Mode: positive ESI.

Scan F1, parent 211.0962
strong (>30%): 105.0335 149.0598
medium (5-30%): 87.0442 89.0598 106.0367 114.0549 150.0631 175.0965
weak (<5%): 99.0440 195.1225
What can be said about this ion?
[M+H]+ of C11H14O4; a weak lead is 2-(2-Hydroxyethoxy)ethyl benzoate, O=C(OCCOCCO)c1ccccc1 or something close to it. Likely class: Benzene and substituted derivatives. Confidence 0.52. RT 30 s.
Annotated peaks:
- m/z 149.0598 C9H9O2+ (loss of C2H6O2)
- m/z 105.0335 C7H5O+ (loss of C4H10O3)
- m/z 89.0598 C4H9O2+ (loss of C7H6O2)
- m/z 87.0442 C4H7O2+ (loss of C7H8O2)
Possible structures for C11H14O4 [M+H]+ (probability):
- 0.43 2-(2-Hydroxyethoxy)ethyl benzoate, O=C(OCCOCCO)c1ccccc1
- 0.57 none of these

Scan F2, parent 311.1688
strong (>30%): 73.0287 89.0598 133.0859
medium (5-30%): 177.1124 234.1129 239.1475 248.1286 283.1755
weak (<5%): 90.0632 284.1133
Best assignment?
[M+H]+ of C13H26O8; a weak lead is O=COCCOCCOCCOCCOCCOCCO or something close to it. Likely class: Carboxylic acids and derivatives. Confidence 0.52. RT 30 s.
Annotated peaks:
- m/z 283.1755 C12H27O7+ (loss of CO)
- m/z 239.1475 C10H23O6+ (loss of C3H4O2)
- m/z 177.1124 C8H17O4+ (loss of C5H10O4)
- m/z 133.0859 C6H13O3+ (loss of C7H14O5)
- m/z 89.0598 C4H9O2+
- m/z 73.0287 C3H5O2+
Possible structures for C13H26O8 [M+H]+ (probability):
- 0.41 O=COCCOCCOCCOCCOCCOCCO
- 0.03 O=C(O)CCOCCOCCOCCOCCOCCO
- 0.56 none of these

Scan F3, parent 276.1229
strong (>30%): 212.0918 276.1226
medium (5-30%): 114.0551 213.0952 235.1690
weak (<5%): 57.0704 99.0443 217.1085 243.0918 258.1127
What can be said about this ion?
Ion formula probably C15H18NO4+. A better scan would help confirm this. Confidence 0.77. RT 32 s.
Annotated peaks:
- m/z 276.1226 precursor
- m/z 258.1127 C15H16NO3+ (loss of H2O)
- m/z 212.0918 C10H14NO4+ (loss of C5H4)
- m/z 114.0551 C5H8NO2+ (loss of C10H10O2)
- m/z 99.0443 C5H7O2+ (loss of C10H11NO2)

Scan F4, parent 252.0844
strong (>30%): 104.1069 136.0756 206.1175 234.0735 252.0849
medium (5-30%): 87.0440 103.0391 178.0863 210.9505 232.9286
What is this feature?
Ion formula probably C10H15NNaO5+. This ion alone may not settle the call. RT 32 s.

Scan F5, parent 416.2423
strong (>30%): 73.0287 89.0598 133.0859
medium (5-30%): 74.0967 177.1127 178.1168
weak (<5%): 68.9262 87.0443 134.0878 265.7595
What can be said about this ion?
Ion formula probably C24H34NO5+. This spectrum alone may not be enough to confirm it. Confidence 0.50. RT 32 s.
Annotated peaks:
- m/z 87.0443 C4H7O2+
- m/z 74.0967 C4H12N+
- m/z 73.0287 C3H5O2+

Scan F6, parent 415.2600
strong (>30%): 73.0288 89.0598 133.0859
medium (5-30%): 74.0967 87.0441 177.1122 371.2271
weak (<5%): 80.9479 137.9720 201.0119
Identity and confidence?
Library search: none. Candidate ion formulas, none certain: C22H40O5P+, score 0.50. The first would be C22H39O5P as [M+H]+. Assuming C22H40O5P+: assigned ions: 87.0441 C4H7O2+, 73.0288 C3H5O2+. RT 33 s.

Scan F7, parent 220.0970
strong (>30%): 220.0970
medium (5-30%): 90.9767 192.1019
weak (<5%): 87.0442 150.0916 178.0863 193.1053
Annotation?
Ion formula probably C12H14NO3+. Confidence 0.83. RT 33 s.
Annotated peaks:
- m/z 220.0970 precursor
- m/z 192.1019 C11H14NO2+ (loss of CO)
- m/z 178.0863 C10H12NO2+ (loss of C2H2O)
- m/z 87.0442 C4H7O2+ (loss of C8H7NO)

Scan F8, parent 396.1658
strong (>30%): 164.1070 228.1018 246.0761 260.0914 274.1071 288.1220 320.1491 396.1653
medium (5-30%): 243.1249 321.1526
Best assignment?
Ion formula probably C19H26NO8+. Confidence 0.65. RT 34 s.
Annotated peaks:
- m/z 396.1653 precursor
- m/z 320.1491 C17H22NO5+ (loss of C2H4O3)
- m/z 288.1220 C16H18NO4+ (loss of C3H8O4)
- m/z 274.1071 C15H16NO4+ (loss of C4H10O4)
- m/z 260.0914 C14H14NO4+ (loss of C5H12O4)
- m/z 246.0761 C13H12NO4+ (loss of C6H14O4)
- m/z 243.1249 C15H17NO2+•
- m/z 228.1018 C14H14NO2+ (loss of C5H12O6)
- m/z 164.1070 C10H14NO+

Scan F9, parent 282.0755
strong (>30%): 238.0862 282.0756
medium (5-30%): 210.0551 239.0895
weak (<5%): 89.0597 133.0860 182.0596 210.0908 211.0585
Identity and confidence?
C16H12NO4+; most likely C16H11NO4 as [M+H]+. No structure assigned. Confidence 0.82. RT 34 s.
Annotated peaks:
- m/z 282.0756 precursor
- m/z 238.0862 C15H12NO2+ (loss of CO2)
- m/z 210.0551 C13H8NO2+ (loss of C3H4O2)

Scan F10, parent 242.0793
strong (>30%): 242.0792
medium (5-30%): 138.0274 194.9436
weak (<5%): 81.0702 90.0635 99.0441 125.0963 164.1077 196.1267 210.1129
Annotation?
Ion formula probably C12H13NNaO3+. A better scan would help confirm this. RT 34 s.

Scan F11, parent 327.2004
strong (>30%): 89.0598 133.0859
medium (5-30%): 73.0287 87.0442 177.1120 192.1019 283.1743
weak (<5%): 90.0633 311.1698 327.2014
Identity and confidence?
Tentatively heptaethylene glycol, OCCOCCOCCOCCOCCOCCOCCO (C14H30O8, [M+H]+). Likely class: Organooxygen compounds. Confidence 0.59. RT 35 s.
Annotated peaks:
- m/z 327.2014 precursor
- m/z 283.1743 C12H27O7+ (loss of C2H4O)
- m/z 177.1120 C8H17O4+ (loss of C6H14O4)
- m/z 133.0859 C6H13O3+ (loss of C8H18O5)
- m/z 89.0598 C4H9O2+
- m/z 87.0442 C4H7O2+
- m/z 73.0287 C3H5O2+
Possible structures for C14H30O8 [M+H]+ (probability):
- 0.59 heptaethylene glycol, OCCOCCOCCOCCOCCOCCOCCO
- 0.41 none of these

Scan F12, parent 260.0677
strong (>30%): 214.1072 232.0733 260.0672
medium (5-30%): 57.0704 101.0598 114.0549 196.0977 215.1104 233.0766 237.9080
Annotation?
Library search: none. No formula scored well. Losses from the precursor: CO to 232.0733. Small ions: 114.0549 C5H8NO2+, 57.0704 C4H9+. RT 35 s.

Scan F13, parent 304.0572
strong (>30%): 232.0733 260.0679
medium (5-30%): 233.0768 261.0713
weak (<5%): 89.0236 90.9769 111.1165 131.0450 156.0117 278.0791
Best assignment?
Ion formula probably C16H11NNaO4+. Confidence 0.57. RT 36 s.
Annotated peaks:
- m/z 260.0679 C15H11NNaO2+ (loss of CO2)
- m/z 232.0733 C14H11NNaO+ (loss of C2O3)
Possible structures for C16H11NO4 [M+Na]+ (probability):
- 0.06 O=C(O)C(=O)N1c2ccccc2CC(=O)c2ccccc21 (in silico)
- 0.04 O=C(O)C(=O)N1c2ccccc2C2OC2c2ccccc21 (in silico)
- 0.90 none of these

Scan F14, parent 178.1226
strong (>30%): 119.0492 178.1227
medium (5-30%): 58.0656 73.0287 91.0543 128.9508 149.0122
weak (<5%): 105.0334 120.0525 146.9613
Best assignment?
C11H16NO+; most likely C11H16NO as [M]+. No structure assigned. Confidence 0.83. RT 36 s.
Annotated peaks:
- m/z 178.1227 precursor
- m/z 119.0492 C8H7O+ (loss of C3H9N)
- m/z 105.0334 C7H5O+ (loss of C4H11N)
- m/z 91.0543 C7H7+ (loss of C4H9NO)
- m/z 58.0656 C3H8N+ (loss of C8H8O)
Possible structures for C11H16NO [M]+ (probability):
- 0.52 trimethyl(phenacyl)azanium, C[N+](C)(C)CC(=O)c1ccccc1
- 0.48 none of these

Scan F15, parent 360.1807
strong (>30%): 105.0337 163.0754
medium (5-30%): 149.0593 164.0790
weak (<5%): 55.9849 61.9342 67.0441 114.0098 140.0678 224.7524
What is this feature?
Tentatively Di(propylene glycol) dibenzoate, CC(COCC(C)OC(=O)c1ccccc1)OC(=O)c1ccccc1 (C20H22O5, [M+NH4]+). Confidence 0.61. RT 36 s.
Annotated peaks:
- m/z 163.0754 C10H11O2+ (loss of C10H15NO3)
- m/z 149.0593 C9H9O2+
- m/z 105.0337 C7H5O+
Possible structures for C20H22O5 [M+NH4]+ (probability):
- 0.61 Di(propylene glycol) dibenzoate, CC(COCC(C)OC(=O)c1ccccc1)OC(=O)c1ccccc1
- 0.14 2-(2-benzoyloxypropoxy)propyl benzoate, CC(COC(=O)c1ccccc1)OCC(C)OC(=O)c1ccccc1
- 0.06 2-(1-benzoyloxypropan-2-yloxy)propyl benzoate, CC(COC(=O)c1ccccc1)OC(C)COC(=O)c1ccccc1
- 0.04 3-(3-benzoyloxypropoxy)propyl benzoate, O=C(OCCCOCCCOC(=O)c1ccccc1)c1ccccc1
- 0.15 none of these

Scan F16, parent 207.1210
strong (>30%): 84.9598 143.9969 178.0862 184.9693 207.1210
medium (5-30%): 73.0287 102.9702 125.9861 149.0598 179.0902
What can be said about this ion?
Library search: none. No formula scored well. RT 36 s.

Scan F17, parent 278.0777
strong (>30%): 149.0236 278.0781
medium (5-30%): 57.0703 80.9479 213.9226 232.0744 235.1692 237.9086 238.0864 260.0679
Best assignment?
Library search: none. No formula scored well. Losses from the precursor: H2O to 260.0679. Small ions: 57.0703 C4H9+. RT 37 s.

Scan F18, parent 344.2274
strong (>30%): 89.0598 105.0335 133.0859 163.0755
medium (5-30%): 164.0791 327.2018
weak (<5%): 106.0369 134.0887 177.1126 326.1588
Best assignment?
[M+NH4]+ of C14H30O8, probably heptaethylene glycol, OCCOCCOCCOCCOCCOCCOCCO. Likely class: Organooxygen compounds. Confidence 0.89. RT 40 s.
Annotated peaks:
- m/z 327.2018 C14H31O8+ (loss of NH3)
- m/z 177.1126 C8H17O4+ (*CCOCCOCCOCCO)
- m/z 163.0755 C10H11O2+ (loss of C4H23NO6)
- m/z 133.0859 C6H13O3+ (*CCOCCOCCO)
- m/z 105.0335 C7H5O+
- m/z 89.0598 C4H9O2+ (*CCOCCO)
Possible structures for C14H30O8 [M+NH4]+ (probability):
- 0.89 heptaethylene glycol, OCCOCCOCCOCCOCCOCCOCCO
- 0.11 none of these

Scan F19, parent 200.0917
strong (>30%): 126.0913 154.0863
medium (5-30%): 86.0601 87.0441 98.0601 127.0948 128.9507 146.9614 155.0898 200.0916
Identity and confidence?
C9H14NO4+; most likely C9H13NO4 as [M+H]+. No structure assigned. Confidence 0.75. RT 41 s.
Annotated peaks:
- m/z 200.0916 precursor
- m/z 154.0863 C8H12NO2+ (loss of CH2O2)
- m/z 126.0913 C7H12NO+ (loss of C2H2O3)
- m/z 98.0601 C5H8NO+ (loss of C4H6O3)
- m/z 87.0441 C4H7O2+ (loss of C5H7NO2)
- m/z 86.0601 C4H8NO+ (loss of C5H6O3)
Possible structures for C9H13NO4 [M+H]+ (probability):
- 0.13 4-(2,6-dioxopiperidin-1-yl)butanoic acid, O=C(O)CCCN1C(=O)CCCC1=O
- 0.87 none of these

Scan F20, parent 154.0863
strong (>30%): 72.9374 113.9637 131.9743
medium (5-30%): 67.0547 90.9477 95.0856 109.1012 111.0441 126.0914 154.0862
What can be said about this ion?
Ion formula probably C8H12NO2+. Much of the strong signal is not assigned to this ion. RT 42 s.

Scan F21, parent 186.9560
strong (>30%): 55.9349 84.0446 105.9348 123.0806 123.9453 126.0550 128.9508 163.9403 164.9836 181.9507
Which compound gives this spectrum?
Likely inorganic or metal-containing ion. Confidence 0.80. RT 42 s.

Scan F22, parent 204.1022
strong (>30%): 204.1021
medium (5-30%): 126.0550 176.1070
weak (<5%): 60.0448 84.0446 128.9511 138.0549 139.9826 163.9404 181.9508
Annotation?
C12H14NO2+; most likely C12H13NO2 as [M+H]+. No structure assigned. A better scan would help confirm this. Confidence 0.79. RT 42 s.
Annotated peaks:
- m/z 204.1021 precursor
- m/z 176.1070 C11H14NO+ (loss of CO)
- m/z 138.0549 C7H8NO2+ (loss of C5H6)
- m/z 126.0550 C6H8NO2+ (loss of C6H6)
- m/z 84.0446 C4H6NO+ (loss of C8H8O)
- m/z 60.0448 C2H6NO+ (loss of C10H8O)

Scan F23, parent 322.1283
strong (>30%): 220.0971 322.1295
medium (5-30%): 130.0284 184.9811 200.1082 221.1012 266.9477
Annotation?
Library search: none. Candidate ion formulas, none certain: C16H20NO6+, score 0.79. Assuming C16H20NO6+: fragments: 220.0971 C12H14NO3+, 200.1082 C13H14NO+. RT 44 s.

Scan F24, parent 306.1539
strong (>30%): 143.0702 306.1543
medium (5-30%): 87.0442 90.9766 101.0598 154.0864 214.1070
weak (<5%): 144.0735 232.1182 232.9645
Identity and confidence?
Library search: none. Candidate ion formulas, none certain: C13H24NO7+, score 0.36. Small ions: 87.0442 C4H7O2+. RT 45 s.

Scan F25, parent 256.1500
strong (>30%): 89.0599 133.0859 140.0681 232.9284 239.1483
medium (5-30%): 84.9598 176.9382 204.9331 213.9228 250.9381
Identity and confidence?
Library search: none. No formula scored well. Small ions: 89.0599 C4H9O2+. Often a marker: 89.0599 (polyethylene glycol unit); isomers are possible. RT 45 s.

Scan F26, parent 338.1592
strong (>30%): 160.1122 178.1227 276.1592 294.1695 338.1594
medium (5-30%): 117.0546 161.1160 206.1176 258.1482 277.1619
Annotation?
C17H24NO6+; most likely C17H23NO6 as [M+H]+. No structure assigned. Confidence 0.73. RT 47 s.
Annotated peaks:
- m/z 338.1594 precursor
- m/z 294.1695 C16H24NO4+ (loss of CO2)
- m/z 276.1592 C16H22NO3+ (loss of CH2O3)
- m/z 258.1482 C16H20NO2+ (loss of CH4O4)
- m/z 206.1176 C12H16NO2+ (loss of C5H8O4)
- m/z 178.1227 C11H16NO+ (loss of C6H8O5)
- m/z 160.1122 C11H14N+ (loss of C6H10O6)
- m/z 117.0546 C5H9O3+

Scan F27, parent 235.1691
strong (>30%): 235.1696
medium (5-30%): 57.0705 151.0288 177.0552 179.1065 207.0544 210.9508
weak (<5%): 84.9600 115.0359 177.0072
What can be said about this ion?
[M+H]+ of C15H22O2, probably 3,5-Ditert-butyl-4-hydroxybenzaldehyde, CC(C)(C)c1cc(C=O)cc(C(C)(C)C)c1O. RT 47 s.

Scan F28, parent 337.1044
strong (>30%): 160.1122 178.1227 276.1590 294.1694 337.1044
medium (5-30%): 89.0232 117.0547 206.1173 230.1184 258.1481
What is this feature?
Ion formula probably C18H18NaO5+. A better scan would help confirm this. Much of the strong signal is not assigned to this ion. RT 47 s.

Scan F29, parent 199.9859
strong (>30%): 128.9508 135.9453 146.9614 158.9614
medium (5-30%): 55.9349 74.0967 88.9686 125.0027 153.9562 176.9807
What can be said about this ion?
Likely inorganic or metal-containing ion. Confidence 0.80. RT 48 s.

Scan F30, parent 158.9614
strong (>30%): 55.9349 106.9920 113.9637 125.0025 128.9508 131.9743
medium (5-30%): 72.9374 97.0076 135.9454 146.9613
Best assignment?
Likely inorganic or metal-containing ion. Confidence 0.80. RT 49 s.

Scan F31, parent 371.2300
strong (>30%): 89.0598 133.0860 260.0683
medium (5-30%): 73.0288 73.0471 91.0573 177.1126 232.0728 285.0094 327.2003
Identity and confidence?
Tentatively Octaethylene glycol, OCCOCCOCCOCCOCCOCCOCCOCCO (C16H34O9, [M+H]+). A better scan would help confirm this. Confidence 0.68. RT 49 s.
Annotated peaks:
- m/z 327.2003 C14H31O8+ (loss of C2H4O)
- m/z 177.1126 C8H17O4+ (loss of C8H18O5)
- m/z 133.0860 C6H13O3+
- m/z 89.0598 C4H9O2+
- m/z 73.0288 C3H5O2+
Possible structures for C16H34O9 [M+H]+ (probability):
- 0.68 Octaethylene glycol, OCCOCCOCCOCCOCCOCCOCCOCCO
- 0.32 none of these

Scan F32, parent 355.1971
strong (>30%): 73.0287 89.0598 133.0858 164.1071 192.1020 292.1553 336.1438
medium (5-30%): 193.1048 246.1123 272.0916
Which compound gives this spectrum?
C15H31O9+; most likely C15H30O9 as [M+H]+. No structure assigned. A better scan would help confirm this. Confidence 0.83. RT 50 s.
Annotated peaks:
- m/z 133.0858 C6H13O3+
- m/z 89.0598 C4H9O2+
- m/z 73.0287 C3H5O2+
Possible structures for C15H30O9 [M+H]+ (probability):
- 0.18 O=COCCOCCOCCOCCOCCOCCOCCO (in silico)
- 0.82 none of these

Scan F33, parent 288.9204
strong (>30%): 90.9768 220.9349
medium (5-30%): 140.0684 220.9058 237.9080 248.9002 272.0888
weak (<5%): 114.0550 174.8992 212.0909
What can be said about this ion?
Likely inorganic or metal-containing ion. Confidence 0.80. RT 50 s.

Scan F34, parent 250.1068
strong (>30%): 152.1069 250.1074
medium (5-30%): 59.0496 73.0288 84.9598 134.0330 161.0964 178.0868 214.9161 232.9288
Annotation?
Ion formula probably C13H16NO4+. A better scan would help confirm this. Confidence 0.83. RT 52 s.
Annotated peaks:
- m/z 250.1074 precursor
- m/z 178.0868 C10H12NO2+ (loss of C3H4O2)
- m/z 161.0964 C11H13O+ (loss of C2H3NO3)
- m/z 152.1069 C9H14NO+ (loss of C4H2O3)
- m/z 73.0288 C3H5O2+ (loss of C10H11NO2)
- m/z 59.0496 C3H7O+ (loss of C10H9NO3)

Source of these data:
Organism or sample type: Homo sapiens
Mass spectrometer: Q Exactive
Sample metadata: extract: ethanol-water (9:1); run type: standard; method: C18 reverse phase, positive ESI, Q Exactive
